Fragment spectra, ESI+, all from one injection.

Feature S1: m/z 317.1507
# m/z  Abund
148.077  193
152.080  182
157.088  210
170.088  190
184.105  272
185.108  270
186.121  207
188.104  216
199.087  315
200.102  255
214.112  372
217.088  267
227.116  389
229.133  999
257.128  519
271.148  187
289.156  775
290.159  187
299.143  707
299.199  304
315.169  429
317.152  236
C17H21N2O4+; most likely C17H20N2O4 as [M+H]+. No structure assigned. Elutes at 3.0 min.

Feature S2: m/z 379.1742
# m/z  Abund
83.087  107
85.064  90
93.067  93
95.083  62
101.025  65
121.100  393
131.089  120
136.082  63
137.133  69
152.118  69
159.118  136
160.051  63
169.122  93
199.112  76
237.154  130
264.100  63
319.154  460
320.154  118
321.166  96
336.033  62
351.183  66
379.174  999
Ion formula C18H28NaO7+; adduct and structure open. A better scan would help confirm this. Elutes at 3.1 min.

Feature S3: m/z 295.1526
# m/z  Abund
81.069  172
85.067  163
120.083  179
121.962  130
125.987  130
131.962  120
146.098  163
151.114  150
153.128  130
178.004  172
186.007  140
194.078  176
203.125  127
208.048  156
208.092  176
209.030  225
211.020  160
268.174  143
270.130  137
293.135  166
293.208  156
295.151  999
Best ion formula, uncertain: C14H24NaO5+. A better scan would help confirm this. Much of the strong signal is not assigned to this ion. Elutes at 3.0 min.

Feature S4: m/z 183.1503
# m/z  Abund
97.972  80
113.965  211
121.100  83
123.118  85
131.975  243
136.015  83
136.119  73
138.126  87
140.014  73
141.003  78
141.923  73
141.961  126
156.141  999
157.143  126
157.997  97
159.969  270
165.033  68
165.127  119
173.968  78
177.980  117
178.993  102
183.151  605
Ion formula C10H19N2O+; adduct and structure open. A better scan would help confirm this. Much of the strong signal is not assigned to this ion. Elutes at 3.1 min.

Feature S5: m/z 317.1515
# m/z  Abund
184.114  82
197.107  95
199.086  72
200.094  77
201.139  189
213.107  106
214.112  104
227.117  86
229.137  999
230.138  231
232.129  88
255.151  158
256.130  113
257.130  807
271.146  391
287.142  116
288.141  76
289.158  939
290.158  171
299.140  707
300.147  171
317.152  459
Best ion formula, uncertain: C17H21N2O4+. A better scan would help confirm this. Elutes at 3.0 min.

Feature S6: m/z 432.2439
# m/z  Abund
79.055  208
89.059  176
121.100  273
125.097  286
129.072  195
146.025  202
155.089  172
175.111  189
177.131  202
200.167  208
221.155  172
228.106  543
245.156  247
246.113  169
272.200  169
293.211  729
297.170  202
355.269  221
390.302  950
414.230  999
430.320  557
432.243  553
Fragments with one fitting formula: 89.059 C4H9O2+, 79.055 C6H7+. Formula: undetermined. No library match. Elutes at 3.1 min.

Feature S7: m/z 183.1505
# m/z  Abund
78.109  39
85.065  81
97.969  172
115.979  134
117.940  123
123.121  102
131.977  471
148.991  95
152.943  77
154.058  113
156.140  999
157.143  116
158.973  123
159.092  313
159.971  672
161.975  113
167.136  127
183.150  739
Ion formula C10H19N2O+; adduct and structure open. A better scan would help confirm this. Much of the strong signal is not assigned to this ion. Elutes at 3.1 min.

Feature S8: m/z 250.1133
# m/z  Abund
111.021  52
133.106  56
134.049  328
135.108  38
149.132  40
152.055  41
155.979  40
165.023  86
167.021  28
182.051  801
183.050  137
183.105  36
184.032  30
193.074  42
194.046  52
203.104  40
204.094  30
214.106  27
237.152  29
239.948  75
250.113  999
Best ion formula, uncertain: C11H16N5S+. A better scan would help confirm this. Elutes at 3.1 min.

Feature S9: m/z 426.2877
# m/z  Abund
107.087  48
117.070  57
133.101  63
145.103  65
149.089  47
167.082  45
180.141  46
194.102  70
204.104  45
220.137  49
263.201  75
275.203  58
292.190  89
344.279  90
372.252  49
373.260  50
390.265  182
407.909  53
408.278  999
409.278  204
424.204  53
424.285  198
Best ion formula, uncertain: C23H40NO6+. Elutes at 3.1 min.

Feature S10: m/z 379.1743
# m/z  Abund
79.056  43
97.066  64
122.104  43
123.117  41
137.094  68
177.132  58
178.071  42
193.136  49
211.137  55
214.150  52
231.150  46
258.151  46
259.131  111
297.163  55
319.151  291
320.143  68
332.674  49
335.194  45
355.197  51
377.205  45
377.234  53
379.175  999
Fragments with one fitting formula: 123.117 C9H15+, 97.066 C6H9O+. Formula: undetermined. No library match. Elutes at 3.1 min.

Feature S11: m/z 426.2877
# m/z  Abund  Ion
95.086  31
121.062  32
122.063  35
136.077  41  C8H10NO+
150.090  39
220.130  39
222.117  33
266.175  37
280.196  50
290.210  67  C18H28NO2+
344.261  97
362.264  36
372.257  40
390.264  192  C23H36NO4+
408.213  38
408.277  999  C23H38NO5+
409.282  213
410.279  34
424.278  79
426.291  280
Tentatively Prostaglandin E2 serinol amide, CCCCCC(O)C=CC1C(O)CC(=O)C1CC=CCCCC(=O)NC(CO)CO or a related isomer (C23H39NO6, [M+H]+). Elutes at 3.1 min.
Candidates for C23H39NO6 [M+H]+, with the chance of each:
  Prostaglandin E2 serinol amide, CCCCCC(O)C=CC1C(O)CC(=O)C1CC=CCCCC(=O)NC(CO)CO 0.43
  something else 0.57

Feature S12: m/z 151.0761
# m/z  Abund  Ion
81.067  135
91.056  170
95.048  170
95.087  125
105.070  114  C8H9+
107.085  954  C8H11+
108.972  73
120.064  83
133.072  94
133.099  142
151.075  999  C9H11O2+ precursor
[M+H]+ of C9H10O2; best candidate, uncertain: Hydrocinnamic acid, O=C(O)CCc1ccccc1. Elutes at 3.0 min.
Candidates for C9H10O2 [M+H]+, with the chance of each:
  Hydrocinnamic acid, O=C(O)CCc1ccccc1 0.53
  Benzyl acetate, CC(=O)OCc1ccccc1 0.03
  something else 0.44

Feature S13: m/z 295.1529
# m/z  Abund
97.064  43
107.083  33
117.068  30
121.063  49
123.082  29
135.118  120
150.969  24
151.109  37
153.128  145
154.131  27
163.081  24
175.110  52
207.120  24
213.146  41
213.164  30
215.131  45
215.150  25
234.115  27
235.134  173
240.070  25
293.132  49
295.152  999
Best ion formula, uncertain: C14H24NaO5+. A better scan would help confirm this. Elutes at 3.0 min.

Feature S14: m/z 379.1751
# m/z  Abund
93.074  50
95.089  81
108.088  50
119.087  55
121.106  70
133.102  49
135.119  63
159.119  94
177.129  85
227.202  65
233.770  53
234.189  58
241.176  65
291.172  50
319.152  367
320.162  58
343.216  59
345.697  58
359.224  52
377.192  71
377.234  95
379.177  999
Precursor loses C2H4O2 to 319.152. Fragments with one fitting formula: 133.102 C10H13+. Formula: undetermined. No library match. Elutes at 3.1 min.

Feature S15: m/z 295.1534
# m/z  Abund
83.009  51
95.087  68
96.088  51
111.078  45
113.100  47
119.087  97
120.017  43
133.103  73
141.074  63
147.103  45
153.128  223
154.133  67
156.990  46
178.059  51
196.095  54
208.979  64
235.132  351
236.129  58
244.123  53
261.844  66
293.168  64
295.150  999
Best ion formula, uncertain: C14H24NaO5+. A better scan would help confirm this. Elutes at 3.0 min.

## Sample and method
Species: Homo sapiens
Acquired on: maXis
Sample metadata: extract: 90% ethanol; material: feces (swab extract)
Dataset: AMG 500 09202016
MassIVE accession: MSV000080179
